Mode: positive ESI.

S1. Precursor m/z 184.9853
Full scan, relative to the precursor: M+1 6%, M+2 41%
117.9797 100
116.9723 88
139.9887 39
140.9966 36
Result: Reads as inorganic or metal-containing ion. It comes off at 126 s. CE 50.

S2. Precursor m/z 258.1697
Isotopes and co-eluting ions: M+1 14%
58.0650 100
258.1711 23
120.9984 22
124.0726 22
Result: Ion formula probably C13H24NO4+. It comes off at 126 s. CE 50.
Ranked candidates for C13H23NO4 [M+H]+: C=CCN(C(=O)OC(C)(C)C)C(=O)OC(C)(C)C, p=12%; other, p=88%
Annotated peaks: 58.0650 C3H8N+; 258.1711 C13H24NO4+ (precursor)

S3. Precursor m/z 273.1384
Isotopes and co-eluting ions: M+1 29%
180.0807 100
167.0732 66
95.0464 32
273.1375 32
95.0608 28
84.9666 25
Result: Ion formula C19H17N2+; adduct and structure open. This scan alone may not settle the call. It comes off at 126 s. CE 50.
Ranked candidates for C19H16N2 [M+H]+: N,N'-diphenylbenzenecarboximidamide, c1ccc(N=C(Nc2ccccc2)c2ccccc2)cc1, p=30%; N-(benzhydrylideneamino)aniline, c1ccc(NN=C(c2ccccc2)c2ccccc2)cc1, p=10%; 1,3-diphenyl-2H-benzimidazole, c1ccc(N2CN(c3ccccc3)c3ccccc32)cc1, p=3%; other, p=57%
Annotated peaks: 95.0608 C5H7N2+ (loss of C14H10); 167.0732 C12H9N+•; 180.0807 C13H10N+ (loss of C6H7N); 273.1375 C19H17N2+ (precursor)

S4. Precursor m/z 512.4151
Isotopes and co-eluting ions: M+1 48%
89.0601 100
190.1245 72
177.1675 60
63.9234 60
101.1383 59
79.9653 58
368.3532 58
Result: Ion formula probably C26H58NO8+. This scan alone may not settle the call. Some main peaks are unassigned, so the spectrum may be mixed. It comes off at 126 s. CE 50.

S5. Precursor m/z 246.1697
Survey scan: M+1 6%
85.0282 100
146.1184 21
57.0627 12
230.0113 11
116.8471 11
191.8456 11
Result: Ion formula probably C12H24NO4+. It comes off at 127 s. CE 50.
Annotated peaks: 85.0282 C4H5O2+ (loss of C8H19NO2); 146.1184 C7H16NO2+ (loss of C5H8O2)

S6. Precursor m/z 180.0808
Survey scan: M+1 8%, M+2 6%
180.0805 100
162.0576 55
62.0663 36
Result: Ion formula probably C13H10N+. May be an in-source fragment. It comes off at 127 s. CE 50.

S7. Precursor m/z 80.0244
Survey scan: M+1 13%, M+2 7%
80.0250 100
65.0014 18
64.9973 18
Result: Ion formula C2H7OS+; adduct and structure open. What was isolated is the M+1 isotope of that ion. It comes off at 127 s. CE 50.

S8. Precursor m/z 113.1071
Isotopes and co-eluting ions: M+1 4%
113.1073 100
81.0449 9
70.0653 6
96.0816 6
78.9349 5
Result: Likely formula C6H12N2 ([M+H]+, ion C6H13N2+). It comes off at 128 s. CE 50.

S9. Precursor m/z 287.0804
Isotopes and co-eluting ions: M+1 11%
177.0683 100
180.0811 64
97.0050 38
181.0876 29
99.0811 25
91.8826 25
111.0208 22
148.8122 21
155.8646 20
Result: Likely formula C9H20O6P2 ([M+H]+, ion C9H21O6P2+). This scan alone may not settle the call. It comes off at 128 s. CE 50.
Ranked candidates for C9H20O6P2 [M+H]+: CCC1(COP(C)(=O)OC)COP(C)(=O)OC1, p=38%; other, p=62%
Annotated peaks: 97.0050 CH6O3P+ (loss of C8H15O3P); 99.0811 C6H11O+ (loss of C3H10O5P2); 111.0208 C2H8O3P+ (loss of C7H13O3P); 177.0683 C7H14O3P+ (loss of C2H7O3P)

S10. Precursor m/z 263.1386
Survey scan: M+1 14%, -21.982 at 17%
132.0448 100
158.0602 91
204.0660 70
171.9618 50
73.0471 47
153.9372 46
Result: Ion formula probably C14H19N2O3+. It comes off at 129 s. CE 50.
Annotated peaks: 132.0448 C8H6NO+ (loss of C6H13NO2); 158.0602 C10H8NO+ (loss of C4H11NO2); 204.0660 C11H10NO3+ (loss of C3H9N)

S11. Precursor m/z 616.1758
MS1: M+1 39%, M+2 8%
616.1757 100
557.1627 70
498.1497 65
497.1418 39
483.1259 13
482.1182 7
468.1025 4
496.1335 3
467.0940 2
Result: Ranked ion formulas (unconfirmed): C24H36NNaO14P+ (97% of fragment height). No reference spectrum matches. It comes off at 130 s. CE 50.

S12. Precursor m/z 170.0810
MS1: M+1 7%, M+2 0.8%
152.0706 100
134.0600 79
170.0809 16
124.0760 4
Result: Likely pyridoxine, Cc1ncc(CO)c(CO)c1O (C8H11NO3, [M+H]+). Likely class: Pyridines and derivatives. It comes off at 130 s. CE 50.
Ranked candidates for C8H11NO3 [M+H]+: pyridoxine, Cc1ncc(CO)c(CO)c1O, p=90%; other, p=10%
Annotated peaks: 124.0760 C7H10NO+ (loss of CH2O2); 134.0600 C8H8NO+ (loss of 2 H2O); 152.0706 C8H10NO2+ (loss of H2O); 170.0809 C8H12NO3+ (precursor)

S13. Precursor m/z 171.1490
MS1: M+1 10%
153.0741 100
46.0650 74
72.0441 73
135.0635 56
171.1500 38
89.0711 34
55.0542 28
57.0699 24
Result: Ion formula C9H19N2O+; adduct and structure open. It comes off at 130 s. CE 50.
Annotated peaks: 46.0650 C2H8N+ (loss of C7H11NO); 55.0542 C4H7+ (loss of C5H12N2O); 57.0699 C4H9+ (loss of C5H10N2O); 72.0441 C3H6NO+ (loss of C6H13N); 89.0711 C3H9N2O+ (loss of C6H10); 171.1500 C9H19N2O+ (precursor)

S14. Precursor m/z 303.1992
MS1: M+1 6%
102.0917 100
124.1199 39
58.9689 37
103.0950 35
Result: Ion formula C15H28NO5+; adduct and structure open. What was isolated is the M+1 isotope of that ion. It comes off at 130 s. CE 50.

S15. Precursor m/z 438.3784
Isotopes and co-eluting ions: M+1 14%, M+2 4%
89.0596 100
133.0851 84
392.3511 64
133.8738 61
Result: Ion formula probably C23H52NO6+. It comes off at 130 s. CE 50.

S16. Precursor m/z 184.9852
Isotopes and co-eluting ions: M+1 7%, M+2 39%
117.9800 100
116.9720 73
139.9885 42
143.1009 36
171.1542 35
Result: Reads as inorganic or metal-containing ion. This scan alone may not settle the call. It comes off at 131 s. CE 50.

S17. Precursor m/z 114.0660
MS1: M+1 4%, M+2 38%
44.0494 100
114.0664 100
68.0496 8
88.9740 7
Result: Likely formula C4H7N3O ([M+H]+, ion C4H8N3O+). It comes off at 131 s. CE 50.
Ranked candidates for C4H7N3O [M+H]+: Creatinine, CN1CC(=O)NC1=N, p=37%; other, p=63%
Annotated peaks: 44.0494 C2H6N+ (loss of C2H2N2O); 114.0664 C4H8N3O+ (precursor)

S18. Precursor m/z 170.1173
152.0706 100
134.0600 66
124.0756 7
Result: Ion formula probably C9H16NO2+. This scan alone may not settle the call. Some main peaks are unassigned, so the spectrum may be mixed. The spectrum may be mixed. It comes off at 131 s. CE 50.

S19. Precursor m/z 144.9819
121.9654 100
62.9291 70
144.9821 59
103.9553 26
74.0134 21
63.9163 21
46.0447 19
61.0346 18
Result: Reads as inorganic or metal-containing ion. It comes off at 131 s. CE 50.

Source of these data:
Mass spectrometer: Thermo Orbitrap Exploris 240
This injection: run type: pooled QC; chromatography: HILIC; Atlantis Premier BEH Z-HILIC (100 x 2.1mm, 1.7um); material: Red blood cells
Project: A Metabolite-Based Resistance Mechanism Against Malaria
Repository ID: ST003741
